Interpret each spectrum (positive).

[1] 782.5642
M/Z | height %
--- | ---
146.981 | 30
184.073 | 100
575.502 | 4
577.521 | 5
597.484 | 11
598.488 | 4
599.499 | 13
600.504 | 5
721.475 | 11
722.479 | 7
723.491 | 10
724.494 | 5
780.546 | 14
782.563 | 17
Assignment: Best ion formula, uncertain: C44H81NO8P+. Class: Glycerophospholipids. Estimated probability 0.70. Retention time: 675 s.
Peak assignments: 575.502: C37H67O4+; 723.491: C41H72O8P+ (C3H9N lost); 782.563: precursor

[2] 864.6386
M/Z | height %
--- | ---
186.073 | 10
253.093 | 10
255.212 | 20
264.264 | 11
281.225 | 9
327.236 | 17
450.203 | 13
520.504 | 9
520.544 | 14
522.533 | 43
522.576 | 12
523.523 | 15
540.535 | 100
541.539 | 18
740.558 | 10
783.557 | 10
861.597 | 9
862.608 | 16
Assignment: Likely formula C46H89NO13 ([M+H]+, ion C46H90NO13+). Retention time: 660 s.

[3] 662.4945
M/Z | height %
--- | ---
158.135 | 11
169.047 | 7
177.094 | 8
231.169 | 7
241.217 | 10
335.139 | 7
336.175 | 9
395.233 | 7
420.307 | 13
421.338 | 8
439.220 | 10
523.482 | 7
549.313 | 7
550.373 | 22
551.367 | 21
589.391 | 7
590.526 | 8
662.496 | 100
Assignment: Best ion formula, uncertain: C37H69NNaO7+. Another ion of the same compound would help confirm this. Retention time: 668 s.

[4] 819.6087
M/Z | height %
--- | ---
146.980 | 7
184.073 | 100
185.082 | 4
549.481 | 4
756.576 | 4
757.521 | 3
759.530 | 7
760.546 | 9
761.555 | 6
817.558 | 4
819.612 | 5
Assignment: A weak lead: PC O-40:7, C48H84NO7P, [M+H]+. What was isolated is the M+1 isotope of that ion. Estimated probability 0.61. Retention time: 645 s.

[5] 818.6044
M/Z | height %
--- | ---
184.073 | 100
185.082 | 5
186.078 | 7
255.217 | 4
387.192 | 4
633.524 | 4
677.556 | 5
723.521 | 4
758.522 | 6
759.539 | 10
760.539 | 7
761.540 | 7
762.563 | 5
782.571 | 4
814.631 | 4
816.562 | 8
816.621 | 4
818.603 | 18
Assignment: Likely formula C48H84NO7P ([M+H]+, ion C48H85NO7P+). Class: Glycerophospholipids. Estimated probability 0.75. Retention time: 665 s.

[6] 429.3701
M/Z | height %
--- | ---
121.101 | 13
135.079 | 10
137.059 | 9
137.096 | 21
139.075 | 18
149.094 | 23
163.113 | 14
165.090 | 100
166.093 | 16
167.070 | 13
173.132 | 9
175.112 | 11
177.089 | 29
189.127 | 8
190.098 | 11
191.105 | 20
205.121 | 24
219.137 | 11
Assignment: Ion formula C29H49O2+; adduct and structure open. This scan alone may not settle the call. Estimated probability 0.95. Retention time: 662 s.
Peak assignments: 121.101: C9H13+; 135.079: C9H11O+; 137.059: C8H9O2+; 137.096: C9H13O+; 139.075: C8H11O2+; 165.090: C10H13O2+; 173.132: C13H17+; 189.127: C13H17O+; 190.098: C12H14O2+•; 205.121: C13H17O2+; 219.137: C14H19O2+

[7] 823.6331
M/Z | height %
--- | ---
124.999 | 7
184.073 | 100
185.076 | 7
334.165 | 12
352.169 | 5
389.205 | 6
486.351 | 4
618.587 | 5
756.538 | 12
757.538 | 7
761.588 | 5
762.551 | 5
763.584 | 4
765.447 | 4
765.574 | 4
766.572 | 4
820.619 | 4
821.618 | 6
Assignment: Likely the lipid SM 42:5;O3 (C47H87N2O7P, [M+H]+). Estimated probability 0.75. Retention time: 677 s.
Peak assignments: 765.574: C45H82O7P+ (C2H6N2 lost); 766.572: C44H81NO7P+ (C3H7N lost)

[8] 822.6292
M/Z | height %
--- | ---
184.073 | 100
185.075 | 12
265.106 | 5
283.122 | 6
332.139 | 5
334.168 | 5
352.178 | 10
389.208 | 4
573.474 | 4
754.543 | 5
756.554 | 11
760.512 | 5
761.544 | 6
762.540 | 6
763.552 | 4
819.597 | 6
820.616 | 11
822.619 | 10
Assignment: Best ion formula, uncertain: C46H90NNaO7P+. Another ion of the same compound would help confirm this. Estimated probability 0.85. Retention time: 668 s.

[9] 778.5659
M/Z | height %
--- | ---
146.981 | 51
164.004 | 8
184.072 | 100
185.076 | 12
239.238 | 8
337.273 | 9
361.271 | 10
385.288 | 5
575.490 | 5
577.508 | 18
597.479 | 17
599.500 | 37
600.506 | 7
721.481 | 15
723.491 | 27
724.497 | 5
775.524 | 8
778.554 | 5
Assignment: Best ion formula, uncertain: C45H79NO7P+. What was isolated is the M+2 isotope of that ion. Estimated probability 0.52. Retention time: 651 s.

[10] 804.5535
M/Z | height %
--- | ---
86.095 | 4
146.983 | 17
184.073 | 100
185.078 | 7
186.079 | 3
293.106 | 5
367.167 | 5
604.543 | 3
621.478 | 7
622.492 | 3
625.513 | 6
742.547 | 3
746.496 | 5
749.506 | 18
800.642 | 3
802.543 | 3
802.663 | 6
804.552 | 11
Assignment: Likely the lipid PC 38:7 (C46H78NO8P, [M+H]+). This scan alone may not settle the call. Estimated probability 0.88. Retention time: 641 s.
Peak assignments: 749.506: C43H74O8P+ (C3H5N lost); 804.552: precursor

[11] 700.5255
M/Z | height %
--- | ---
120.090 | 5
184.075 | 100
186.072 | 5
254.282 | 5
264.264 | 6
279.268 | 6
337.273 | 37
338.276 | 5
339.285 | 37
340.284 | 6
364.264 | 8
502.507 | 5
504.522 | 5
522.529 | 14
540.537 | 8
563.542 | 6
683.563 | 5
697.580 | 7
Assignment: Likely formula C39H74NO7P ([M+H]+, ion C39H75NO7P+). Class: Glycerophospholipids. Estimated probability 0.75. Retention time: 678 s.
Peak assignments: 279.268: C19H35O+; 337.273: C21H37O3+; 340.284: C20H38NO3+

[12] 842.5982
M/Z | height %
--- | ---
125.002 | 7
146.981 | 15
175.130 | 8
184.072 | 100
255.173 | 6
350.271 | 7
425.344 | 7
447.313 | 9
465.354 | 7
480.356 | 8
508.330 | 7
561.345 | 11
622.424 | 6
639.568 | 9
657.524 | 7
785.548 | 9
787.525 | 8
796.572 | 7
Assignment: Best ion formula, uncertain: C48H86NNaO7P+. Another ion of the same compound would help confirm this. Estimated probability 0.52. Retention time: 640 s.
Peak assignments: 146.981: C2H5NaO4P+; 255.173: C18H23O+; 480.356: C26H52NNaO3P+; 622.424: C35H61NO6P+; 657.524: C45H69O3+

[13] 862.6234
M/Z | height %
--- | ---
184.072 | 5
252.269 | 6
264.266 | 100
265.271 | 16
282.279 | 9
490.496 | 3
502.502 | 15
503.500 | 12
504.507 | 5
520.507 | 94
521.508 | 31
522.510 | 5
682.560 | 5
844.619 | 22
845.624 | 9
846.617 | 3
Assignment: Ion formula C46H88NO13+; adduct and structure open. This scan alone may not settle the call. Retention time: 633 s.

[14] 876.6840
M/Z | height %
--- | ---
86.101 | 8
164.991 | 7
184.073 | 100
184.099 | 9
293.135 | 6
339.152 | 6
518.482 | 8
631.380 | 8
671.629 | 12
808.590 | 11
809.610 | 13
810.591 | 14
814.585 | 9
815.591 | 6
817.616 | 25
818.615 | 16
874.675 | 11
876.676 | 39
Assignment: Likely formula C52H94NO7P ([M+H]+, ion C52H95NO7P+). Estimated probability 0.75. Retention time: 647 s.
Peak assignments: 671.629: C45H83O3+; 818.615: C49H87O7P+•; 876.676: precursor

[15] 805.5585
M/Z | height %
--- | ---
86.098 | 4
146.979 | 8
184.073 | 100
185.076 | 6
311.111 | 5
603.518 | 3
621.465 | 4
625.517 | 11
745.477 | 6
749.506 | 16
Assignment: A weak lead: PC 38:7, C46H78NO8P, [M+H]+. What was isolated is the M+1 isotope of that ion. Estimated probability 0.66. Retention time: 640 s.

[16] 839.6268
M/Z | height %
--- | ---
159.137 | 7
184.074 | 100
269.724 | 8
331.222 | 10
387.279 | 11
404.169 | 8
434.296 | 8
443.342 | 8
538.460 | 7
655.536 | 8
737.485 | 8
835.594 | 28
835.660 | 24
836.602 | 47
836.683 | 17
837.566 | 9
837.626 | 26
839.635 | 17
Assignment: Likely formula C47H84NO8P ([M+NH4]+, ion C47H88N2O8P+). Retention time: 640 s.

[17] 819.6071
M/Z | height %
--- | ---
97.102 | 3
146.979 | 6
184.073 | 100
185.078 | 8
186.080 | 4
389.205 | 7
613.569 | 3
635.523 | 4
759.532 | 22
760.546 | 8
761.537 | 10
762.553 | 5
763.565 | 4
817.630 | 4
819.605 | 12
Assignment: A weak lead: PC O-40:7, C48H84NO7P, [M+H]+. What was isolated is the M+1 isotope of that ion. Estimated probability 0.69. Retention time: 680 s.

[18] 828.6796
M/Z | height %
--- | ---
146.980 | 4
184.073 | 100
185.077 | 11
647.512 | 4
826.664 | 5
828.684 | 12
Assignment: Likely formula C48H94NO7P ([M+H]+, ion C48H95NO7P+). Estimated probability 0.87. Retention time: 638 s.

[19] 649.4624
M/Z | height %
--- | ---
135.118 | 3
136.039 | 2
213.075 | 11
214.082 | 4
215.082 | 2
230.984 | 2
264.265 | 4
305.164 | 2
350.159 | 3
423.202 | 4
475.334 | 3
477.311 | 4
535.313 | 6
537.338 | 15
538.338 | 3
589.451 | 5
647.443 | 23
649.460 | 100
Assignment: Best ion formula, uncertain: C36H66NaO8+. Another ion of the same compound would help confirm this. Retention time: 671 s.

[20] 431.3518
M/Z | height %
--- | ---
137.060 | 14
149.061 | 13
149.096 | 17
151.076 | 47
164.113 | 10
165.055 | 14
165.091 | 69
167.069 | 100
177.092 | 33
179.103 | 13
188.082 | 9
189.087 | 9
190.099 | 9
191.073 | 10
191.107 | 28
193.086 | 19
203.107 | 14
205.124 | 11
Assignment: Best ion formula, uncertain: C28H47O3+. This scan alone may not settle the call. Estimated probability 0.74. Retention time: 659 s.
Peak assignments: 137.060: C8H9O2+; 149.096: C10H13O+; 151.076: C9H11O2+; 165.055: C9H9O3+; 165.091: C10H13O2+; 167.069: C9H11O3+; 191.107: C12H15O2+

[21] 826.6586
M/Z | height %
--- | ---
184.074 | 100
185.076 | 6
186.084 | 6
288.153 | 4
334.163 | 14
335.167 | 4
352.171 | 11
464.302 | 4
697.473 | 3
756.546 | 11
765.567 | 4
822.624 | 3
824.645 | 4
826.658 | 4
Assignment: Best ion formula, uncertain: C48H91NO7P+. What was isolated is the M+2 isotope of that ion. Retention time: 677 s.

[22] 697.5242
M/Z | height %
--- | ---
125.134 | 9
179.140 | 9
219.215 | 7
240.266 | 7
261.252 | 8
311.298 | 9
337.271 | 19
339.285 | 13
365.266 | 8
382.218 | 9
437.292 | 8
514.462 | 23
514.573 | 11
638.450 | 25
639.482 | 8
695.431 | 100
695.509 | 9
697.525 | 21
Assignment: Best ion formula, uncertain: C37H75N2NaO6P+. Retention time: 632 s.

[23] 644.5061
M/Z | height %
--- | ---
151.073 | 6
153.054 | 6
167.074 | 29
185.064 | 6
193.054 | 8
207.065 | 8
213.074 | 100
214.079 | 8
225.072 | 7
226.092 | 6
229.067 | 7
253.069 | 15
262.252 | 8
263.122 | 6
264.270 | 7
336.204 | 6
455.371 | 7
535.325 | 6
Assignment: Best ion formula, uncertain: C36H70NO8+. This scan alone may not settle the call. Retention time: 670 s.

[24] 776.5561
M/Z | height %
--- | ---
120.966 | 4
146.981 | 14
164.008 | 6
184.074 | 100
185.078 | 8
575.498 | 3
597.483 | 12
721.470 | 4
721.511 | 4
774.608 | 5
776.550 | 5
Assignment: Best ion formula, uncertain: C45H79NO7P+. This scan alone may not settle the call. Estimated probability 0.73. Retention time: 660 s.
Peak assignments: 597.483: C32H70O7P+; 776.550: precursor

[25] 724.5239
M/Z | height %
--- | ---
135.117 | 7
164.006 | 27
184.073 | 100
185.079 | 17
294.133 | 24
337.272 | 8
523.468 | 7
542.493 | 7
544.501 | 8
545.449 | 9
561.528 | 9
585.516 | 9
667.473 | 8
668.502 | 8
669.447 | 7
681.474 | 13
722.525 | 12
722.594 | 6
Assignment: Best ion formula, uncertain: C41H75NO7P+. Class: Glycerophospholipids. Estimated probability 0.75. Retention time: 671 s.
Peak assignments: 135.117: C10H15+; 337.272: C21H37O3+; 523.468: C33H63O4+; 542.493: C36H64NO2+; 668.502: C38H71NO6P+ (C3H4O lost); 681.474: C38H68NO7P+•

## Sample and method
Sample origin: Homo sapiens
MS platform: maXis
Material: sputum
Extract: ethyl acetate and methanol
Clinical group: cystic fibrosis
Method: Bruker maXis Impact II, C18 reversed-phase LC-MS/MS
Title: Longitudinal CF Sputum Samples
